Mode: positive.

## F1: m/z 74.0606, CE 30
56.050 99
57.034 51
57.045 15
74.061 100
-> Ion formula probably C3H8NO+. The spectrum may be mixed. Elutes at 20.1 min.
Peak formulas, by exact mass: m/z 56.050 C3H6N+ (loss of H2O); m/z 57.034 C3H5O+ (loss of NH3); m/z 74.061 C3H8NO+ (precursor)
Candidates for C3H7NO [M+H]+, with the chance of each: 2-aminoprop-2-en-1-ol, C=C(N)CO (9%); N-Methylacetamide, CNC(C)=O (8%); Propanamide, CCC(N)=O (7%); Aminoacetone, CC(=O)CN (6%); 3-aminoprop-2-en-1-ol, NC=CCO (6%); none of these (64%)

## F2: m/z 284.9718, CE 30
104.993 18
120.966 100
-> Reads as inorganic or metal-containing ion. Elutes at 20.2 min.

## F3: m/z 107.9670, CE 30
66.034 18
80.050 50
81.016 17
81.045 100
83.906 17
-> Formula: undetermined. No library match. Elutes at 20.2 min.

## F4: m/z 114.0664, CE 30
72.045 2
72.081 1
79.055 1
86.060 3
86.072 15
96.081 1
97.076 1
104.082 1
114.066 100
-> [M+H]+ of C4H7N3O; a weak lead is Creatinine, CN1CC(=O)NC1=N or something close to it. Elutes at 20.2 min.
Peak formulas, by exact mass: m/z 72.045 C3H6NO+ (loss of CH2N2); m/z 86.072 C3H8N3+ (loss of CO); m/z 114.066 C4H8N3O+ (precursor)
Candidates, with the chance of each: Creatinine, CN1CC(=O)NC1=N as [M+H]+ (38%); Creatine, CN(CC(=O)O)C(=N)N as [M+H-H2O]+ (7%); none of these (55%)

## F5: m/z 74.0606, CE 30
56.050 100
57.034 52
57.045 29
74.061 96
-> Ion formula probably C3H8NO+. The spectrum may be mixed. Elutes at 20.2 min.
Peak formulas, by exact mass: m/z 56.050 C3H6N+ (loss of H2O); m/z 57.034 C3H5O+ (loss of NH3); m/z 74.061 C3H8NO+ (precursor)
Candidates for C3H7NO [M+H]+, with the chance of each: 2-aminoprop-2-en-1-ol, C=C(N)CO (9%); N-Methylacetamide, CNC(C)=O (8%); Propanamide, CCC(N)=O (7%); Aminoacetone, CC(=O)CN (6%); 3-aminoprop-2-en-1-ol, NC=CCO (6%); none of these (64%)

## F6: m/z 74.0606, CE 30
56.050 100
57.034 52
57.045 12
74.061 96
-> Ion formula probably C3H8NO+. The spectrum may be mixed. Elutes at 20.3 min.
Peak formulas, by exact mass: m/z 56.050 C3H6N+ (loss of H2O); m/z 57.034 C3H5O+ (loss of NH3); m/z 74.061 C3H8NO+ (precursor)
Candidates for C3H7NO [M+H]+, with the chance of each: 2-aminoprop-2-en-1-ol, C=C(N)CO (9%); N-Methylacetamide, CNC(C)=O (8%); Propanamide, CCC(N)=O (7%); Aminoacetone, CC(=O)CN (6%); 3-aminoprop-2-en-1-ol, NC=CCO (6%); none of these (64%)

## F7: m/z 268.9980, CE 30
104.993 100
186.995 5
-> Probably not a sample metabolite as such: salt cluster ion, C6H9O6Na4+. Elutes at 20.3 min.

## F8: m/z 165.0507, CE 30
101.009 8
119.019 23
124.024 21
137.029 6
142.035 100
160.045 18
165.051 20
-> Probably not a sample metabolite as such: magnesium adduct ion, MgC6H9N2O2+. Elutes at 20.3 min.

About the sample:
Sample origin: Mus musculus
Acquired on: Thermo Q Exactive HF-X Orbitrap
Study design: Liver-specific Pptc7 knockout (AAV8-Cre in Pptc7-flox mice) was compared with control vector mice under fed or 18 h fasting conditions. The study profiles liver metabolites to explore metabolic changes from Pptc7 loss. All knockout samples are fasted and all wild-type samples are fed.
Extract: acetonitrile/methanol/water 4/4/2
Genotype: wild type
Method: HILIC positive mode
Treatment: fed (control)
Material: Liver
Project: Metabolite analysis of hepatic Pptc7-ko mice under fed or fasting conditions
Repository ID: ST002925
